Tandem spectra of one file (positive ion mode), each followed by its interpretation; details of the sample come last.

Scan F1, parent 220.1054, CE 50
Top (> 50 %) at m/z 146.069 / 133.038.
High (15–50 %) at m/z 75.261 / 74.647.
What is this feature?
C9H15N3NaO2+; most likely C9H15N3O2 as [M+Na]+. No structure assigned. Estimated probability 0.94. Retention 626 s.
Annotated peaks: 133.038 C5H6N2NaO+ | 146.069 C6H9N3Na+

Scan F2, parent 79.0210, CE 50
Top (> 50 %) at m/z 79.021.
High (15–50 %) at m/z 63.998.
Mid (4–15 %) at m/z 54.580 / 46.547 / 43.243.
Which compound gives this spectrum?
The ion is C2H7OS+. A better scan would help confirm this. Retention 627 s.

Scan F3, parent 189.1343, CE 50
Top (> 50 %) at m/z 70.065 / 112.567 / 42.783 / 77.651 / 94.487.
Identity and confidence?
The ion is C7H17N4O2+. A better scan would help confirm this. Much of the strong signal is not assigned to this ion. Retention 627 s.

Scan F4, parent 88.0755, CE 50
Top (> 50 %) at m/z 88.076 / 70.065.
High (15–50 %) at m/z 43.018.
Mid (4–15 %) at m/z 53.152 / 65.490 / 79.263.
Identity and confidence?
The ion is C4H10NO+. Possibly formed in the source. Estimated probability 1.00. Retention 631 s.
Annotated peaks: 43.018 C2H3O+ | 70.065 C4H8N+ | 88.076 C4H10NO+ (precursor)

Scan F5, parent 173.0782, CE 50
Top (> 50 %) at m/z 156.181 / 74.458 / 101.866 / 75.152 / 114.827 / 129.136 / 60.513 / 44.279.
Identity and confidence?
The ion is C6H14NaO4+. Another ion of the same compound would help confirm this. Much of the strong signal is not assigned to this ion. Retention 630 s.

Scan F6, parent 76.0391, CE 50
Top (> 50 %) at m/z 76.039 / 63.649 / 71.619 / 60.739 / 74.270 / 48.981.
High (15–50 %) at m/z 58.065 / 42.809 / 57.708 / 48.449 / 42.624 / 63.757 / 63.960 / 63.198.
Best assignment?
Best ion formula, uncertain: C2H6NO2+. Much of the strong signal is not assigned to this ion. Retention 627 s.

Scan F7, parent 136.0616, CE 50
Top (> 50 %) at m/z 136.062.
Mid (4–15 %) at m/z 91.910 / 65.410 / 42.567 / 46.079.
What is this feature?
The ion is C5H6N5+. A better scan would help confirm this. Retention 626 s.

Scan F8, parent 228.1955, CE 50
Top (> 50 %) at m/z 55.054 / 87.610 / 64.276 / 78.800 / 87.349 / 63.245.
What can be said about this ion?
The ion is C13H26NO2+. A better scan would help confirm this. Much of the strong signal is not assigned to this ion. The spectrum may be mixed. Retention 629 s.

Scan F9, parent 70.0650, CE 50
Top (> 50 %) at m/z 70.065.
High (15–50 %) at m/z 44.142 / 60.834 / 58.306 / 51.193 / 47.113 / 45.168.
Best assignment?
The ion is C4H8N+. Possibly formed in the source. Much of the strong signal is not assigned to this ion. Retention 631 s.

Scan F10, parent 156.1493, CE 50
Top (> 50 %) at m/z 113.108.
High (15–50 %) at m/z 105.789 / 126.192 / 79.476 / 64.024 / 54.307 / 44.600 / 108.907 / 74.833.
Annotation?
The ion is C8H18N3+. Much of the strong signal is not assigned to this ion. Retention 627 s.

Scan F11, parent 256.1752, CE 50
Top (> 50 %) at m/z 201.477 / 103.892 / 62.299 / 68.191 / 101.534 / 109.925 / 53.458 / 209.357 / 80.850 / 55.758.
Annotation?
The ion is C10H26NO6+. Another ion of the same compound would help confirm this. Much of the strong signal is not assigned to this ion. Retention 628 s.

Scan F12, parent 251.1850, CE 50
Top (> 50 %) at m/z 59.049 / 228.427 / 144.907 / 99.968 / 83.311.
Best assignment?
Best ion formula, uncertain: C12H27O5+. Much of the strong signal is not assigned to this ion. Retention 630 s.

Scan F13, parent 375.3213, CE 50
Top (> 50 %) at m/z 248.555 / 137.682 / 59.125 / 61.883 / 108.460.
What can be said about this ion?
Best ion formula, uncertain: C20H43N2O4+. A better scan would help confirm this. Much of the strong signal is not assigned to this ion. Retention 631 s.

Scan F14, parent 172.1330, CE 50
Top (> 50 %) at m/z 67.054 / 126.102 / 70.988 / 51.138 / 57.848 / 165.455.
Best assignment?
The ion is C9H18NO2+. Much of the strong signal is not assigned to this ion. Retention 631 s.

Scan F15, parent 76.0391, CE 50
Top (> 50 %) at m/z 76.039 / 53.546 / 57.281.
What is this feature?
Best ion formula, uncertain: C2H6NO2+. A better scan would help confirm this. Retention 631 s.

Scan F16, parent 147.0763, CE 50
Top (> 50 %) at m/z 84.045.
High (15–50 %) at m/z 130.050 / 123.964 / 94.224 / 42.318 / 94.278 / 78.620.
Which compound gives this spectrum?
[M+H]+ of C5H10N2O3, probably Glutamine, NC(=O)CCC(N)C(=O)O. Much of the strong signal is not assigned to this ion. Retention 631 s.

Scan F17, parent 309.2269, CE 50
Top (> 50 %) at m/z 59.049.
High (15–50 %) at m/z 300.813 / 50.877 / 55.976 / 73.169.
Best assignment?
Best ion formula, uncertain: C15H33O6+. Much of the strong signal is not assigned to this ion. Retention 631 s.

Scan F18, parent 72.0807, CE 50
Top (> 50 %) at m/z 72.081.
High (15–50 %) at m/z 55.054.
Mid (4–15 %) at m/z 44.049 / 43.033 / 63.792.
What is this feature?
C4H10N+; most likely C4H9N as [M+H]+. No structure assigned. Estimated probability 0.88. Retention 627 s.
Candidates for C4H9N [M+H]+, with the chance of each: Pyrrolidine, C1CCNC1 (18%) | none of these (82%)
Annotated peaks: 44.049 C2H6N+ | 55.054 C4H7+ | 72.081 C4H10N+ (precursor)

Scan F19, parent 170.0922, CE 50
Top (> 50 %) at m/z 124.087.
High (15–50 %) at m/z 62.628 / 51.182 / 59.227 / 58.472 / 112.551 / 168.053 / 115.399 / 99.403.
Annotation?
The ion is C7H12N3O2+. A better scan would help confirm this. Much of the strong signal is not assigned to this ion. Retention 630 s.

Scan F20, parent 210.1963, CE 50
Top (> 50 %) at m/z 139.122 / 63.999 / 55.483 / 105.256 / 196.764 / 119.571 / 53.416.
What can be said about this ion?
The ion is C12H24N3+. A better scan would help confirm this. Much of the strong signal is not assigned to this ion. Retention 628 s.

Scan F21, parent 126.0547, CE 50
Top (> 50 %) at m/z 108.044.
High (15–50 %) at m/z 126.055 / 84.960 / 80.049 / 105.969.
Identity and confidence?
C6H8NO2+; most likely C6H7NO2 as [M+H]+. No structure assigned. Estimated probability 0.86. The spectrum may be mixed. Retention 628 s.
Annotated peaks: 80.049 C5H6N+ | 108.044 C6H6NO+ | 126.055 C6H8NO2+ (precursor)

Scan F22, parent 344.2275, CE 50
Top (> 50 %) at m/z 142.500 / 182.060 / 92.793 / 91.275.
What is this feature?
Best ion formula, uncertain: C14H34NO8+. A better scan would help confirm this. Much of the strong signal is not assigned to this ion. Retention 626 s.

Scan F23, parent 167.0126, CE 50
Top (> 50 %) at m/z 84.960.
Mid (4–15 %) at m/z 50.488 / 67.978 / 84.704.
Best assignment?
Probably not a sample metabolite as such: calcium adduct ion, CaC5H7N2O2+. A better scan would help confirm this. Estimated probability 0.87. Retention 628 s.

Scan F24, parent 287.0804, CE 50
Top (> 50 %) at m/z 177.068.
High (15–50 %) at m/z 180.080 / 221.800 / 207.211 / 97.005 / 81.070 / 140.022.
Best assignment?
[M+H]+ of C9H20O6P2, probably CCC1(COP(C)(=O)OC)COP(C)(=O)OC1. Estimated probability 0.70. Retention 627 s.
Candidates for C9H20O6P2 [M+H]+, with the chance of each: CCC1(COP(C)(=O)OC)COP(C)(=O)OC1 (70%) | none of these (30%)
Annotated peaks: 81.070 C6H9+ | 97.005 CH6O3P+ | 177.068 C7H14O3P+ (piece *CC1(CC)COP(C)(=O)OC1)

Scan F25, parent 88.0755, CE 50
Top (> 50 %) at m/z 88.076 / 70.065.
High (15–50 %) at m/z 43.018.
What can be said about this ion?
C4H10NO+; most likely C4H9NO as [M+H]+. No structure assigned. Estimated probability 0.88. Retention 627 s.
Candidates for C4H9NO [M+H]+, with the chance of each: Dimethylacetamide, CC(=O)N(C)C (24%) | 3-aminobutan-2-one, CC(=O)C(C)N (7%) | pyrrolidin-3-ol, OC1CCNC1 (4%) | 2-(1-Aziridinyl)ethanol, OCCN1CC1 (3%) | none of these (62%)
Annotated peaks: 43.018 C2H3O+ | 70.065 C4H8N+ | 88.076 C4H10NO+ (precursor)

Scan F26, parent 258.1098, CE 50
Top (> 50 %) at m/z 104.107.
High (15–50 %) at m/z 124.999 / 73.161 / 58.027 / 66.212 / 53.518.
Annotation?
The ion is C8H21NO6P+. Likely class: Glycerophospholipids. Estimated probability 0.96. Retention 630 s.
Annotated peaks: 104.107 C5H14NO+ | 124.999 C2H6O4P+

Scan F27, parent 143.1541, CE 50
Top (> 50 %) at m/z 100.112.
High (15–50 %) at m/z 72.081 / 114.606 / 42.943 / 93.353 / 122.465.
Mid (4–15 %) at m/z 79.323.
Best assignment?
The ion is C8H19N2+. Estimated probability 0.98. Retention 630 s.
Annotated peaks: 72.081 C4H10N+ | 100.112 C6H14N+

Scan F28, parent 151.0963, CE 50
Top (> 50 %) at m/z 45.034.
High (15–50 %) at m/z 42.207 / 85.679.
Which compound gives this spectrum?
[M+H]+ of C6H14O4, probably Triethylene glycol, OCCOCCOCCO. Likely class: Organooxygen compounds. A better scan would help confirm this. Estimated probability 0.72. Retention 629 s.
Candidates for C6H14O4 [M+H]+, with the chance of each: Triethylene glycol, OCCOCCOCCO (72%) | none of these (28%)
Annotated peaks: 45.034 C2H5O+

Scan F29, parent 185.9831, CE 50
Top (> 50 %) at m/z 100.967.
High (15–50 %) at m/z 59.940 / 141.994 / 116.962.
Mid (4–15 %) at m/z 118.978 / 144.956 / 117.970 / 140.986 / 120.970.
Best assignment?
Likely inorganic or metal-containing ion. Estimated probability 0.80. Retention 627 s.

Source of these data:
Organism or sample type: Homo sapiens (uninfected)
Acquired on: Thermo Orbitrap Exploris 240
Material: red blood cells
Time: 8 h
Health: uninfected
Treatment: vehicle (DMSO)
Sample: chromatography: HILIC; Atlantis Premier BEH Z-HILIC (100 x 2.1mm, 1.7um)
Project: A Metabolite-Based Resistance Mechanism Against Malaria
